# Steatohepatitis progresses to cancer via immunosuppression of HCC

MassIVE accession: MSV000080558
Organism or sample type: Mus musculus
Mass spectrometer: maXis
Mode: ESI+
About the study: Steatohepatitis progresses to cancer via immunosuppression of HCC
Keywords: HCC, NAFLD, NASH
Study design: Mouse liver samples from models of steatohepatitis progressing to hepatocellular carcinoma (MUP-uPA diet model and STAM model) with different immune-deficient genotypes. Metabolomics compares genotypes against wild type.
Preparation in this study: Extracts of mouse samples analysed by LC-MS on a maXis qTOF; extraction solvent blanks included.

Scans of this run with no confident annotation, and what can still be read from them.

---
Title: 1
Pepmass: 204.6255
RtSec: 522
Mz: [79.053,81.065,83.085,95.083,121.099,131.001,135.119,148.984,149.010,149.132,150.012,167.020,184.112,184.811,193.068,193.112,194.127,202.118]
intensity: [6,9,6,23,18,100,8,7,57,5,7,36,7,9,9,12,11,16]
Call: No annotation.

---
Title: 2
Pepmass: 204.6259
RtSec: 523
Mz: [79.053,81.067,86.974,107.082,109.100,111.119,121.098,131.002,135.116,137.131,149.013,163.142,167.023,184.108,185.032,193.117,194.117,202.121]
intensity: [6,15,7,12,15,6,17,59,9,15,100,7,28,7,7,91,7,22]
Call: Unknown.

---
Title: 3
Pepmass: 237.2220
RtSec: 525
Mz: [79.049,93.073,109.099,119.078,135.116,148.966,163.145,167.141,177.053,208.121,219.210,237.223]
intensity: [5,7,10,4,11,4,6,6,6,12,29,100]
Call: Losses from the precursor: H2O to 219.210. Fragments with one fitting formula: 135.116 C10H15+.

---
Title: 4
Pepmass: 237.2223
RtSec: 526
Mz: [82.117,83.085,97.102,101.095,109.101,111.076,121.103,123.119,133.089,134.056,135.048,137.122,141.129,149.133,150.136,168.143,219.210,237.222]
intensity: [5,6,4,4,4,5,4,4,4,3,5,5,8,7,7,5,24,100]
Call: Losses from the precursor: H2O to 219.210. Fragments with one fitting formula: 109.101 C8H13+, 97.102 C7H13+, 83.085 C6H11+.

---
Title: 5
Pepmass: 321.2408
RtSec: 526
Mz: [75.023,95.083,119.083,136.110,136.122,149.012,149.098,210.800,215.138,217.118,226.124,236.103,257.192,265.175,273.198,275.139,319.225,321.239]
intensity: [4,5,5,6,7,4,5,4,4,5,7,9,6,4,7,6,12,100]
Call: Best ion formula, uncertain: C20H33O3+. This scan alone may not settle the call.

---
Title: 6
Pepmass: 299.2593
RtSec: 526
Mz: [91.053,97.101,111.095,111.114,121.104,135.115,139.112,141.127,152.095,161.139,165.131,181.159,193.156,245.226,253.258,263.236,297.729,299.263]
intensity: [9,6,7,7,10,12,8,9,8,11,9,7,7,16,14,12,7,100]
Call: Losses from the precursor: 2 H2O to 263.236, 3 H2O to 245.226. Fragments with one fitting formula: 139.112 C9H15O+, 97.101 C7H13+, 91.053 C7H7+.

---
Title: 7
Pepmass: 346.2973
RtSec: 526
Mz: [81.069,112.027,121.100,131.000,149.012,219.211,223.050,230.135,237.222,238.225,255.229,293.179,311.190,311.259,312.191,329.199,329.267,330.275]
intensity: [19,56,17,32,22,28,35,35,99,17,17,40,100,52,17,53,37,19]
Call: Ion formula C19H40NO4+; adduct and structure open. Some main peaks are unassigned, so the spectrum may be mixed.

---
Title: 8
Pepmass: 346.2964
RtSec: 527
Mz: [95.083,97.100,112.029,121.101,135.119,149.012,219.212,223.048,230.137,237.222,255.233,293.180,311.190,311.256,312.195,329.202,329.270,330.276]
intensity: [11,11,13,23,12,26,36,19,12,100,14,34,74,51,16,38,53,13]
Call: Best ion formula, uncertain: C19H40NO4+. This ion alone may not settle the call.

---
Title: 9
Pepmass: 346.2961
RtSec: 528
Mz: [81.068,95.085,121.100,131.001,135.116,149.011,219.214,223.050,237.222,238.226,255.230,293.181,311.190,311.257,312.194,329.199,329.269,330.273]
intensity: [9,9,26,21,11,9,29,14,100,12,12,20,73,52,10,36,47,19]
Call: Ion formula C19H40NO4+; adduct and structure open.

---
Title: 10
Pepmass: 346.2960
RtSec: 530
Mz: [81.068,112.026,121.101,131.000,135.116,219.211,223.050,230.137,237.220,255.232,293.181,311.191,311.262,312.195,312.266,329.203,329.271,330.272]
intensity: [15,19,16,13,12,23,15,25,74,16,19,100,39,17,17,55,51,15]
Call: Ion formula C19H40NO4+; adduct and structure open. Some main peaks are unassigned, so the spectrum may be mixed.

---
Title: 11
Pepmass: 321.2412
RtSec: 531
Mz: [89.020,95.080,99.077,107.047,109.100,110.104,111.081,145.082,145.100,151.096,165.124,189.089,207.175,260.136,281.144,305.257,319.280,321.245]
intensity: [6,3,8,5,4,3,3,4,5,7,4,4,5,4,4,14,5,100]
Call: Fragments with one fitting formula: 145.100 C11H13+, 111.081 C7H11O+, 109.100 C8H13+.

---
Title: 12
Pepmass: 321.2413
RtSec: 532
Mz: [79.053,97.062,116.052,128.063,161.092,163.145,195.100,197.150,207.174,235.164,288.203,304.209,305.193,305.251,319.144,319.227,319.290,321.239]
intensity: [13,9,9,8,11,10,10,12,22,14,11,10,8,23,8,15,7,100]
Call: Best ion formula, uncertain: C20H33O3+. This scan alone may not settle the call.

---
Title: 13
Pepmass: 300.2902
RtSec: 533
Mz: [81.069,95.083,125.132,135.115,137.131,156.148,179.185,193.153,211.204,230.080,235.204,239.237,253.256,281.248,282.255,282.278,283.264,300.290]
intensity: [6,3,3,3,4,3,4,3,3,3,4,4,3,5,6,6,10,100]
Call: Ion C18H38NO2+, likely [M+H]+ of C18H37NO2; structure open.

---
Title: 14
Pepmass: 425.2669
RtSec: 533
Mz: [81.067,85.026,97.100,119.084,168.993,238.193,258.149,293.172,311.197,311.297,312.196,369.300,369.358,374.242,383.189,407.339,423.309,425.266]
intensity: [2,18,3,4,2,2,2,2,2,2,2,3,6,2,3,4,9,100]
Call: Best ion formula, uncertain: C25H38NaO4+. This ion alone may not settle the call.
Peaks:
- 425.266 precursor
- 311.197 C19H28NaO2+
- 119.084 C9H11+
- 97.100 C7H13+
- 85.026 C2H6NaO2+

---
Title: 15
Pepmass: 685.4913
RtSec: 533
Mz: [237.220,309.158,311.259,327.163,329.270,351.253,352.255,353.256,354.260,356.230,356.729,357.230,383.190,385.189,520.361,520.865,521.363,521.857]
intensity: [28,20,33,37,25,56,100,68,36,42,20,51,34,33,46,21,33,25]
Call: Not annotated.

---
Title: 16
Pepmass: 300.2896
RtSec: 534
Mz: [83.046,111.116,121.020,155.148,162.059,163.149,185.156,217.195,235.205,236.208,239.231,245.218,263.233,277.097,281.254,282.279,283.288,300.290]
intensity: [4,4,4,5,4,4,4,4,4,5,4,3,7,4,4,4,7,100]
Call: Ion formula C18H38NO2+; adduct and structure open.

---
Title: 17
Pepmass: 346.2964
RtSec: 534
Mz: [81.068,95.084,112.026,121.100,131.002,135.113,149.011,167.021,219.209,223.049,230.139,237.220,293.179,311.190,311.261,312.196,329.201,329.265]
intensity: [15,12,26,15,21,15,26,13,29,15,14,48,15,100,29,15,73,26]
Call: Fragments with one fitting formula: 121.100 C9H13+.

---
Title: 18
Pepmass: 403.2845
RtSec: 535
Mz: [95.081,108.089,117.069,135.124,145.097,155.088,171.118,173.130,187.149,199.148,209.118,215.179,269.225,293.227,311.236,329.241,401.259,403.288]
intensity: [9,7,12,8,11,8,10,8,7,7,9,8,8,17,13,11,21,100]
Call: Fragments with one fitting formula: 117.069 C9H9+.

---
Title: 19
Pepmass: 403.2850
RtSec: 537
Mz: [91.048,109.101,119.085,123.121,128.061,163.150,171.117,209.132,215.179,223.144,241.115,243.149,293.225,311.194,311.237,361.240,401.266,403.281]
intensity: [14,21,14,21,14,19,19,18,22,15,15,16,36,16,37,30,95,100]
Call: Best ion formula, uncertain: C25H39O4+.

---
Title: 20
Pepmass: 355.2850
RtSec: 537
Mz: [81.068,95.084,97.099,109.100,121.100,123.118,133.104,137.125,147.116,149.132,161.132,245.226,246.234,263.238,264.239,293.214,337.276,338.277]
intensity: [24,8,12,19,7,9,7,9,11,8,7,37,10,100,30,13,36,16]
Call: Ion formula C21H39O4+; adduct and structure open. This scan alone may not settle the call.

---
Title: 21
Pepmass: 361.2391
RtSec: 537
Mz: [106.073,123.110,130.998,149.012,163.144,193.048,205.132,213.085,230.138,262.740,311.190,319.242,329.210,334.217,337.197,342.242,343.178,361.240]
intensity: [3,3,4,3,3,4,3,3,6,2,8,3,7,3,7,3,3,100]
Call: Losses from the precursor: CH4O to 329.210.

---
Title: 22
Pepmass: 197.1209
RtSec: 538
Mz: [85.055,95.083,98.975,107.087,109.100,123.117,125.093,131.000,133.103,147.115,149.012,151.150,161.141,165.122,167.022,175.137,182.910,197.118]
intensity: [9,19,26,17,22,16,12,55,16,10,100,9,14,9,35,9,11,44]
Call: Losses from the precursor: CH2O2 + H2O to 133.103.

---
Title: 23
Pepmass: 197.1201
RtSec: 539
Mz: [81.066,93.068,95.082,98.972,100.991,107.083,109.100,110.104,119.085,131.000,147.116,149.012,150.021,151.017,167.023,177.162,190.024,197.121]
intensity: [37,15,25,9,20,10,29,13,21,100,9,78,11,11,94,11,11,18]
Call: Unassigned.

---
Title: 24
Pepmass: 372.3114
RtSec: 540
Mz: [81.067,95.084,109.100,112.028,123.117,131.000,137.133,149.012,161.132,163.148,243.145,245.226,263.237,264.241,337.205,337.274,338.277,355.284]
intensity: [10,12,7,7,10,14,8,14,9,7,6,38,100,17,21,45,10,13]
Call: Ion C21H42NO4+, likely [M+NH4]+ of C21H38O4; structure open.
Peaks:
- 355.284 C21H39O4+ (loss of NH3)
- 337.274 C21H37O3+ (loss of H2O + NH3)
- 263.237 C18H31O+
- 245.226 C18H29+
- 161.132 C12H17+
- 137.133 C10H17+
- 123.117 C9H15+
- 109.100 C8H13+

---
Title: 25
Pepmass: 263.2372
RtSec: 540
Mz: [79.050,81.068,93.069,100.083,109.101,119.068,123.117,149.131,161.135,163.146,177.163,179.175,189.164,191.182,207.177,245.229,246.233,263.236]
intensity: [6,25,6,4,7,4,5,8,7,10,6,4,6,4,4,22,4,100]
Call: Ion formula C18H31O+; adduct and structure open. May be an in-source fragment.
